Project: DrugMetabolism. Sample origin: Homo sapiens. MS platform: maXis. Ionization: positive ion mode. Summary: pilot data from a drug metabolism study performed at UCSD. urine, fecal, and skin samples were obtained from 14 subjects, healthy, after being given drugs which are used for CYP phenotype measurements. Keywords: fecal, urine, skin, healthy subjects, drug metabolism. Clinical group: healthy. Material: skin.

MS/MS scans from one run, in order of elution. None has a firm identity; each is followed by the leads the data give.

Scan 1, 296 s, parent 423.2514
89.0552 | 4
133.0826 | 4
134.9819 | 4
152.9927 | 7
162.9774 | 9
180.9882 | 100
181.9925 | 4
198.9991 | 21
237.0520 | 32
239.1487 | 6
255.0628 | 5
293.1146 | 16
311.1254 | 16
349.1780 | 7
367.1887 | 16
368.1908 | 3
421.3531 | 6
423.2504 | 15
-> Likely dibutyl 2-dibutoxyphosphorylbutanedioate, CCCCOC(=O)CC(C(=O)OCCCC)P(=O)(OCCCC)OCCCC (C20H39O7P, [M+H]+).
Chance of each structure for C20H39O7P [M+H]+: 0.76 dibutyl 2-dibutoxyphosphorylbutanedioate, CCCCOC(=O)CC(C(=O)OCCCC)P(=O)(OCCCC)OCCCC | 0.24 other
Assigned peaks: 152.9927 C3H6O5P+ | 162.9774 C4H4O5P+ | 180.9882 C4H6O6P+ | 198.9991 C4H8O7P+ | 237.0520 C8H14O6P+ (C12H26O lost) | 255.0628 C8H16O7P+ (C12H24 lost) | 293.1146 C12H22O6P+ (C8H18O lost) | 311.1254 C12H24O7P+ (C8H16 lost) | 349.1780 C16H30O6P+ (C4H10O lost) | 367.1887 C16H32O7P+ (C4H8 lost) | 423.2504 C20H40O7P+ precursor

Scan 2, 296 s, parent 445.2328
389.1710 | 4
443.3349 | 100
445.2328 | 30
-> Composition C20H39NaO7P+; not identified further. Another ion of the same compound would help confirm this. Much of the strong signal is not assigned to this ion.

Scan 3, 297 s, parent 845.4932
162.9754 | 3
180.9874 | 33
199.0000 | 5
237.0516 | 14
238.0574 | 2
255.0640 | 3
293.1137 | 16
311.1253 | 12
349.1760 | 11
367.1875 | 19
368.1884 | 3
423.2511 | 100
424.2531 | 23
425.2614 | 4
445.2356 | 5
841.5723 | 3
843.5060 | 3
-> Tentative composition C40H79O14P2+.
Assigned peaks: 180.9874 C4H6O6P+

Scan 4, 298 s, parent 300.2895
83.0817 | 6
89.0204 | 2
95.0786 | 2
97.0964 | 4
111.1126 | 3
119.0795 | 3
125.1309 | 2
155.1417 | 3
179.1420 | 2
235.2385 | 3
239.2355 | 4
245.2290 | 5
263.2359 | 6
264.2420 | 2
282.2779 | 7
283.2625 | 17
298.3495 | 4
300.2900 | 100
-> Composition C18H38NO2+; not identified further.

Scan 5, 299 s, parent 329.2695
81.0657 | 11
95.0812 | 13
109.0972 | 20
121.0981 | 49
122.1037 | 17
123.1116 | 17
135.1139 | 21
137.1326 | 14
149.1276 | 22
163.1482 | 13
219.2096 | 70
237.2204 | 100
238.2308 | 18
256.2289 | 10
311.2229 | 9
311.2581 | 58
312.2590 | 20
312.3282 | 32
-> A weak lead: MG 16:1, C19H36O4, [M+H]+.
Assigned peaks: 137.1326 C10H17+ (C9H20O4 lost) | 163.1482 C12H19+ (C7H18O4 lost) | 219.2096 C16H27+ (C3H10O4 lost) | 237.2204 C16H29O+ (C3H8O3 lost) | 311.2581 C19H35O3+ (H2O lost)

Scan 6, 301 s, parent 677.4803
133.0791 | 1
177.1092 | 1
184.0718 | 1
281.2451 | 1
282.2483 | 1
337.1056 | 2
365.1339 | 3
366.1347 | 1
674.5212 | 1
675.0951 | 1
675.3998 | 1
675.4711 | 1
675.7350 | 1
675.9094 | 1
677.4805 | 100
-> Composition C34H70NaO11+; not identified further. Another ion of the same compound would help confirm this.

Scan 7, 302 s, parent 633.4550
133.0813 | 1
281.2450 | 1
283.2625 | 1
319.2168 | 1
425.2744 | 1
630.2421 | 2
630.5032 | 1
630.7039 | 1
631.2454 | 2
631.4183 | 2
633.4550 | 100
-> Tentative composition C32H66NaO10+. Another ion of the same compound would help confirm this.

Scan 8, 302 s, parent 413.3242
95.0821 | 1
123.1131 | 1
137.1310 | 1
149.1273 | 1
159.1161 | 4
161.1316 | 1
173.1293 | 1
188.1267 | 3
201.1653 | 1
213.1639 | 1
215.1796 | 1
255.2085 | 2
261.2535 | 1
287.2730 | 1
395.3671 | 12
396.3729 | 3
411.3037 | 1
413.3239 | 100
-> Tentative composition C22H46NaO5+. Another ion of the same compound would help confirm this.

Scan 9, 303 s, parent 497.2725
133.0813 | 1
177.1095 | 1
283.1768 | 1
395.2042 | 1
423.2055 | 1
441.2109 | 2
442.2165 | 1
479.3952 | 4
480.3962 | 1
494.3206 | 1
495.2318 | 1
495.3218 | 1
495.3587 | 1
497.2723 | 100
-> Composition C24H42NaO9+; not identified further. Another ion of the same compound would help confirm this.

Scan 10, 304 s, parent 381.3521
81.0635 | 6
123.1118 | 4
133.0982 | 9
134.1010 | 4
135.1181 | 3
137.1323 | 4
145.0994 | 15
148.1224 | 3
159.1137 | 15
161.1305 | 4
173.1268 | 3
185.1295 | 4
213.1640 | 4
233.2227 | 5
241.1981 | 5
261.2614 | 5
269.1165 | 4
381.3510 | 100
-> Tentative composition C28H45+. A better scan would help confirm this.

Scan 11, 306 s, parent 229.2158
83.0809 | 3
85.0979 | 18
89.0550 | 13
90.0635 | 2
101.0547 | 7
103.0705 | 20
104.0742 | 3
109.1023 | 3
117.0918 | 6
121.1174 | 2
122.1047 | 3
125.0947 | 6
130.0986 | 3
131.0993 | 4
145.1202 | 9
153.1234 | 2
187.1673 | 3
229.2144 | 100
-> Composition C14H29O2+; not identified further. A better scan would help confirm this.

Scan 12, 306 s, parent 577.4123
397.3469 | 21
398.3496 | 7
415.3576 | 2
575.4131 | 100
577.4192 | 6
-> Tentative composition C34H57O7+. A better scan would help confirm this. Much of the strong signal is not assigned to this ion.

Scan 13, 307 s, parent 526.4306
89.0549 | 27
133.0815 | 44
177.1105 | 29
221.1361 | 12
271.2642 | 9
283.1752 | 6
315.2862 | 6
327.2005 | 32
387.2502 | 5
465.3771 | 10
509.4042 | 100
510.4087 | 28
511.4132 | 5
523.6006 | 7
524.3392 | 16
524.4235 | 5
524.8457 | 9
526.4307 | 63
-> C27H60NO8+; most likely C27H56O8 as [M+NH4]+. No structure assigned. Likely class: Organooxygen compounds. A better scan would help confirm this.
Chance of each structure for C27H56O8 [M+NH4]+: 0.19 CCCCCCCCCCCCCOCCOCCOCCOCCOCCOCCOCCO | 0.12 CC(C)CCCCCCCCCCOCCOCCOCCOCCOCCOCCOCCO | 0.69 other
Assigned peaks: 271.2642 C17H35O2+ | 283.1752 C12H27O7+ | 327.2005 C14H31O8+ (C13H29N lost) | 465.3771 C25H53O7+ (C2H7NO lost) | 509.4042 C27H57O8+ (NH3 lost) | 526.4307 C27H60NO8+ precursor

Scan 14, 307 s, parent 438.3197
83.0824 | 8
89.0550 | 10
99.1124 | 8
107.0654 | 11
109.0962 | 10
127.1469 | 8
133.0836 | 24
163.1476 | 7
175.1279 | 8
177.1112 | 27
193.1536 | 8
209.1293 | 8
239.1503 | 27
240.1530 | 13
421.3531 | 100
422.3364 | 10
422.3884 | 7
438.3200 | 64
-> Composition C23H45NNaO5+; not identified further. Another ion of the same compound would help confirm this.

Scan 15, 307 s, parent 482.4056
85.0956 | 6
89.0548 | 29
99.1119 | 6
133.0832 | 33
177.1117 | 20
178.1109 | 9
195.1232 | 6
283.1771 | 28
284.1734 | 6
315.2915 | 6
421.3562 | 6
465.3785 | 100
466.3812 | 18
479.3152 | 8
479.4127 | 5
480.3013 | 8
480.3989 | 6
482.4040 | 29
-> Tentative composition C25H56NO7+. The call may need more than this one scan.
Chance of each structure for C25H52O7 [M+NH4]+: 0.18 CCCCCCCCCCCCCOCCOCCOCCOCCOCCOCCO | 0.04 CCCCCCCCCCCC(C)OCCOCCOCCOCCOCCOCCO (in silico) | 0.78 other
Assigned peaks: 195.1232 C8H19O5+ | 465.3785 C25H53O7+ (NH3 lost) | 482.4040 C25H56NO7+ precursor

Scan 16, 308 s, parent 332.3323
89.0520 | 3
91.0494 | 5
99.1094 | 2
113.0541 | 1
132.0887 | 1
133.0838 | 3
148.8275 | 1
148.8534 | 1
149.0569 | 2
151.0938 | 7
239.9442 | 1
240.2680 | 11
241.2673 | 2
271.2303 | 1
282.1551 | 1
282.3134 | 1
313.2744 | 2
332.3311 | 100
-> [M]+ of C23H42N: Benzyl-dimethyl-tetradecylammonium, CCCCCCCCCCCCCC[N+](C)(C)Cc1ccccc1, or an isomer much like it.

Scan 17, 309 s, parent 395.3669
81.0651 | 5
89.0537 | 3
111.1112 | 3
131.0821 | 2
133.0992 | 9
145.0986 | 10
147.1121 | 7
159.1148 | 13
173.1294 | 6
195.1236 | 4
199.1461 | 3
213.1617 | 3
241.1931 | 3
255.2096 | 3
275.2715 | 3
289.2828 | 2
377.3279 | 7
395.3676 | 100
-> Tentative composition C29H47+. A better scan would help confirm this.

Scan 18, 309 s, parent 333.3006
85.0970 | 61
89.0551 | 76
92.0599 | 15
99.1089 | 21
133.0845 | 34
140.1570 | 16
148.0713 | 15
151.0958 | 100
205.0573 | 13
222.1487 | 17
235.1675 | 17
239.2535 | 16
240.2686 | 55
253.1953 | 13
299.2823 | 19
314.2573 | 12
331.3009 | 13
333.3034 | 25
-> C19H41O4+; most likely C19H40O4 as [M+H]+. No structure assigned.

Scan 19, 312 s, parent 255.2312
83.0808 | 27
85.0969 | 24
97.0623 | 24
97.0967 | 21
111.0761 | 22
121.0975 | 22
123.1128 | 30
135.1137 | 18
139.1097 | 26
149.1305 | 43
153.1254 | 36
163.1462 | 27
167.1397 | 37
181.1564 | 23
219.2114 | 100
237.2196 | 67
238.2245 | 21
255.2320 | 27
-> Composition C16H31O2+; not identified further. A better scan would help confirm this. Much of the strong signal is not assigned to this ion.

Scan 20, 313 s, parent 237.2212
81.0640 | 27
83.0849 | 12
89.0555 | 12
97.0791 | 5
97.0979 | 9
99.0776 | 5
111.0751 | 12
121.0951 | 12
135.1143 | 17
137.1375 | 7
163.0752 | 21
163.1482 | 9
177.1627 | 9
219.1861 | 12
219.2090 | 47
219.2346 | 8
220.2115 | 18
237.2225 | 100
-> C16H29O+; most likely C16H28O as [M+H]+. No structure assigned.

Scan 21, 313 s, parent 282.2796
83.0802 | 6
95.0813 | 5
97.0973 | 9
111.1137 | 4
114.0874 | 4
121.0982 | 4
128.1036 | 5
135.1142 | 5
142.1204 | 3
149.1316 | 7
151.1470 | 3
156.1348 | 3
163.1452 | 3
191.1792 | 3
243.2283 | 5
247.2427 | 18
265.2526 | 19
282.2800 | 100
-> [M+H]+ of FA 18:1 amide, C18H35NO.

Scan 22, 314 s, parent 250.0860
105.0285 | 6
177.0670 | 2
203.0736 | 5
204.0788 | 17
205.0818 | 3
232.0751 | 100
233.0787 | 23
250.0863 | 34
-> [M+H]+ of C16H11NO2; best candidate, uncertain: 2-Cyano-3,3-diphenylacrylic acid, N#CC(C(=O)O)=C(c1ccccc1)c1ccccc1.
Chance of each structure for C16H11NO2 [M+H]+: 0.66 2-Cyano-3,3-diphenylacrylic acid, N#CC(C(=O)O)=C(c1ccccc1)c1ccccc1 | 0.34 other
Assigned peaks: 204.0788 C15H10N+ (CH2O2 lost) | 232.0751 C16H10NO+ (H2O lost) | 250.0863 C16H12NO2+ precursor

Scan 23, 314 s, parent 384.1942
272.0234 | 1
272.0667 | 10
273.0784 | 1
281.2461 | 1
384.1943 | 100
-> [M+Na]+ of C24H27NO2; best candidate, uncertain: Octocrylene, CCCCC(CC)COC(=O)C(C#N)=C(c1ccccc1)c1ccccc1. A better scan would help confirm this.
Chance of each structure for C24H27NO2 [M+Na]+: 0.68 Octocrylene, CCCCC(CC)COC(=O)C(C#N)=C(c1ccccc1)c1ccccc1 | 0.04 octan-2-yl 2-cyano-3,3-diphenylprop-2-enoate, CCCCCCC(C)OC(=O)C(C#N)=C(c1ccccc1)c1ccccc1 | 0.28 other
Assigned peaks: 272.0667 C16H11NNaO2+ (C8H16 lost) | 384.1943 C24H27NNaO2+ precursor

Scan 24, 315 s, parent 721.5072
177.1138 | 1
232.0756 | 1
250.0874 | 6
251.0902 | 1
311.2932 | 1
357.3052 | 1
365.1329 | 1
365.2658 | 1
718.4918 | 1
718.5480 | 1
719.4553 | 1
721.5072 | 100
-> Composition C36H74NaO12+; not identified further. Another ion of the same compound would help confirm this.

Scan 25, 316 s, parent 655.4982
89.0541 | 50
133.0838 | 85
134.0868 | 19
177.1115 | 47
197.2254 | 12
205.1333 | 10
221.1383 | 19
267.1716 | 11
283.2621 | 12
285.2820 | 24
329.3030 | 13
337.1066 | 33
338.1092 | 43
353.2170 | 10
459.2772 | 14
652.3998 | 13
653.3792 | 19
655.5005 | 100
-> Tentative composition C34H71O11+. Likely class: Organooxygen compounds.
Chance of each structure for C34H70O11 [M+H]+: 0.39 CCCCCCCCCCCCCCOCCOCCOCCOCCOCCOCCOCCOCCOCCOCCO | 0.61 other
Assigned peaks: 133.0838 C6H13O3+ | 177.1115 C8H17O4+ | 197.2254 C14H29+ | 221.1383 C10H21O5+ | 267.1716 C19H23O+ | 283.2621 C18H35O2+ | 329.3030 C20H41O3+ | 353.2170 C16H33O8+ | 459.2772 C20H43O11+ (C14H28 lost) | 655.5005 C34H71O11+ precursor
